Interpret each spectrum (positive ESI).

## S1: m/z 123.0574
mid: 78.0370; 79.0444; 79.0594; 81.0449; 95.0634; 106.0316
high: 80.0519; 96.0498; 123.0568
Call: Best ion formula, uncertain: C4H12O2P+. May be an in-source fragment. tR 169 s.

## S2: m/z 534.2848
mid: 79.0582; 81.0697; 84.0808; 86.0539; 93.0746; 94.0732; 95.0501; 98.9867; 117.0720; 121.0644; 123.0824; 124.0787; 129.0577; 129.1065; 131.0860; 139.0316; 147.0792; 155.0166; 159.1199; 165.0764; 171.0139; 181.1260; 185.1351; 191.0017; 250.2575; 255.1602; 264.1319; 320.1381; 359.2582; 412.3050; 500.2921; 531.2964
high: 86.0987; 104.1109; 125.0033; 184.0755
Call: Small ions: 131.0860 C10H11+, 84.0808 C5H10N+. tR 167 s.

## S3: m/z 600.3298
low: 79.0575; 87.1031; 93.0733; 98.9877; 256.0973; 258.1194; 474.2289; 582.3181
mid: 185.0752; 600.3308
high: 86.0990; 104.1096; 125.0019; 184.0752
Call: Ion C30H51NO9P+, likely [M+H]+ of C30H50NO9P; structure open. tR 162 s.

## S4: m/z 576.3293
low: 84.0830; 85.0305; 87.1017; 105.0705; 111.0451; 117.0738; 119.0866; 120.0847; 131.0889; 143.0111; 185.0784; 273.1301; 488.2370; 542.3259; 558.3182 [C28H49NO8P+]; 573.3028
mid: 121.1034; 123.0820 [C8H11O+]
high: 86.0992; 104.1099; 125.0019; 184.0755
Call: A weak lead: PC 20:3;O, C28H50NO9P, [M+H]+. tR 161 s.

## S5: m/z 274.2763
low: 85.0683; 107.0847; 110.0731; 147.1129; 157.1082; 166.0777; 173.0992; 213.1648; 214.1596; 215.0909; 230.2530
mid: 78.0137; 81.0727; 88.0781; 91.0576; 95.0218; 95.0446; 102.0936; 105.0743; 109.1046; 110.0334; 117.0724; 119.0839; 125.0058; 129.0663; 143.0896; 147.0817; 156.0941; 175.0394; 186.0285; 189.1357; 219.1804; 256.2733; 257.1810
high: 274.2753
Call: Best ion formula, uncertain: C16H36NO2+. This scan alone may not settle the call. tR 160 s.

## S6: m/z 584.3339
low: 81.0725; 84.0831; 85.0319; 93.0716; 105.0688; 109.1059; 115.0553; 117.0694; 123.0835; 126.0045; 127.0038; 143.0103; 184.0285; 566.3231 [C30H49NO7P+]; 568.3521; 584.3358 [C30H51NO8P+ precursor]
mid: 79.0560; 91.0582; 185.0796
high: 86.0988; 104.1092; 125.0026; 184.0751
Call: A weak lead: LPC 22:6;O, C30H50NO8P, [M+H]+. tR 164 s.

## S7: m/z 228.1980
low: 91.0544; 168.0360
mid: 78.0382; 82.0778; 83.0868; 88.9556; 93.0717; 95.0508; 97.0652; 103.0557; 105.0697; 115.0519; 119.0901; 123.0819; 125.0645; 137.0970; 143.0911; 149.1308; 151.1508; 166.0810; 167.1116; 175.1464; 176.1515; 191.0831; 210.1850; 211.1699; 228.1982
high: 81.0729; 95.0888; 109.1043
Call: Best ion formula, uncertain: C13H26NO2+. Some main peaks are unassigned, so the spectrum may be mixed. tR 160 s.

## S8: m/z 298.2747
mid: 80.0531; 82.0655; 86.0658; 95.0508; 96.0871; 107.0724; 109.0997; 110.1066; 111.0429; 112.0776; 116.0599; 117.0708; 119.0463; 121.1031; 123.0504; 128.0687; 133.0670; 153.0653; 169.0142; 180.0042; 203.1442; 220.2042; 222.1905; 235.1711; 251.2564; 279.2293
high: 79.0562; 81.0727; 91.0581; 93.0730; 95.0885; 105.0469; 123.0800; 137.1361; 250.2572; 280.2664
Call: The ion is C18H36NO2+. Some main peaks are unassigned, so the spectrum may be mixed. tR 169 s.

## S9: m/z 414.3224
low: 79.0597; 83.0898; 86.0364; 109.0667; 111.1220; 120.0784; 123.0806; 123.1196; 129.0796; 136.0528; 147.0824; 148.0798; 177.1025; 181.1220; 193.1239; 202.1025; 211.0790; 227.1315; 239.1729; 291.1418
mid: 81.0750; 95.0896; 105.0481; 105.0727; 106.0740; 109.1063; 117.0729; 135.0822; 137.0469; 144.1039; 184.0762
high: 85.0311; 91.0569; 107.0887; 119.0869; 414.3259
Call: The ion is C23H44NO5+. This scan alone may not settle the call. Some main peaks are unassigned, so the spectrum may be mixed. tR 169 s.

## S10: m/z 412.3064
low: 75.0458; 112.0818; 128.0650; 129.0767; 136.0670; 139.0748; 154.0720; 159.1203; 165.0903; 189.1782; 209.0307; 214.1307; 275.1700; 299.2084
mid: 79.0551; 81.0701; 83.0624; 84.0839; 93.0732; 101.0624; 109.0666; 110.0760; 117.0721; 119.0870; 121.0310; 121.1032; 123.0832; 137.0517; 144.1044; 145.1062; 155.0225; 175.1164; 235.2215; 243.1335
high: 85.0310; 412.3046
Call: Best ion formula, uncertain: C23H42NO5+. Some main peaks are unassigned, so the spectrum may be mixed. tR 164 s.

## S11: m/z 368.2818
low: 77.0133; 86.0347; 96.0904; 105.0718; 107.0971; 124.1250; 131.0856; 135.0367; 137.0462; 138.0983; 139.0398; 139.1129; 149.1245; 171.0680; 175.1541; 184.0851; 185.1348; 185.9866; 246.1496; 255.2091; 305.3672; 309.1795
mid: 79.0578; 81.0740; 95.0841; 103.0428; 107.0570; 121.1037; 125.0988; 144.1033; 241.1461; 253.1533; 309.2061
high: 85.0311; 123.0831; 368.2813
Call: Best ion formula, uncertain: C21H38NO4+. Some main peaks are unassigned, so the spectrum may be mixed. tR 159 s.

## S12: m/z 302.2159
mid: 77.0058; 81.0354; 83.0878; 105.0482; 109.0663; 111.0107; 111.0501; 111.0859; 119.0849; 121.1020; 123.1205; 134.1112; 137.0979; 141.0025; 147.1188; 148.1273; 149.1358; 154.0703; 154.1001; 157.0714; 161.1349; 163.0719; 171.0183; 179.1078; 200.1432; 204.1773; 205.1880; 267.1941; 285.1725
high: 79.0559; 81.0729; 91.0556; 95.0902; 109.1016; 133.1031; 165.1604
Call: Small ions: 137.0979 C9H13O+, 109.1016 C8H13+, 109.0663 C7H9O+, 79.0559 C6H7+. tR 162 s.

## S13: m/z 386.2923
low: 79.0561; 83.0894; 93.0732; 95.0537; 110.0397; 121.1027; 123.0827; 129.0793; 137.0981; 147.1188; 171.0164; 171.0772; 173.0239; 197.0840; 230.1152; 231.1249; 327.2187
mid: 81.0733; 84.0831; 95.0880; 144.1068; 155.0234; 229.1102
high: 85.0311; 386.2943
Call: Best ion formula, uncertain: C21H40NO5+. This scan alone may not settle the call. Some main peaks are unassigned, so the spectrum may be mixed. tR 158 s.

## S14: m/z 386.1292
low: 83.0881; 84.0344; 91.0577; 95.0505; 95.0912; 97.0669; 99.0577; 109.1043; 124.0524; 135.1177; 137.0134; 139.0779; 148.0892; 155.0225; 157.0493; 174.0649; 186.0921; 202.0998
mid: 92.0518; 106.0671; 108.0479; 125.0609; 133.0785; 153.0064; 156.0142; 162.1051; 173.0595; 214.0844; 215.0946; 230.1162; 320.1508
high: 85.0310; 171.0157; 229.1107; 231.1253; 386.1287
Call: Ion C18H20N5O3S+, likely [M+H]+ of C18H19N5O3S; structure open. tR 165 s.

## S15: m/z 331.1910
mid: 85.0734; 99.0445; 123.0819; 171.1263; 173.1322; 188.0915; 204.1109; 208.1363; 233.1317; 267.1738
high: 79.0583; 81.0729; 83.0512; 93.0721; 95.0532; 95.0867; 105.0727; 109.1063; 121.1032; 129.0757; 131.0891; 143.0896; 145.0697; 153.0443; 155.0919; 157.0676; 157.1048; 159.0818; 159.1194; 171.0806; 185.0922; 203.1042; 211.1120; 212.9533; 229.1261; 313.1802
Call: Precursor loses H2O to 313.1802, CH2O2 + H2O to 267.1738. Small ions: 123.0819 C8H11O+, 95.0867 C7H11+. tR 157 s.

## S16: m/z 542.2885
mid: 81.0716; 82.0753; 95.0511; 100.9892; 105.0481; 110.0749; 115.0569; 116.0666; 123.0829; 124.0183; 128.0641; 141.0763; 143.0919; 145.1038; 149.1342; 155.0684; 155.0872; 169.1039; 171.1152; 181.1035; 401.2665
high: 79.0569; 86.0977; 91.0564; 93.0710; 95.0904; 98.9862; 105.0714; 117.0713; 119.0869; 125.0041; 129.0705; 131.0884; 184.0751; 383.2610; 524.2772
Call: Precursor loses H2O to 524.2772, C2H8NO4P to 401.2665. Small ions: 149.1342 C11H17+, 129.0705 C10H9+, 93.0710 C7H9+, 86.0977 C5H12N+, 81.0716 C6H9+. tR 166 s.

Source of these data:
Source: Mus musculus
Acquired on: maXis
Study design: Mice were infected with Trypanosoma cruzi strains and hearts were sampled during acute and chronic infection alongside uninfected age-matched controls. Hearts were divided into sections from base to apex and extracted with aqueous and organic solvents to map metabolite changes in Chagas disease.
Material: heart tissue
Health: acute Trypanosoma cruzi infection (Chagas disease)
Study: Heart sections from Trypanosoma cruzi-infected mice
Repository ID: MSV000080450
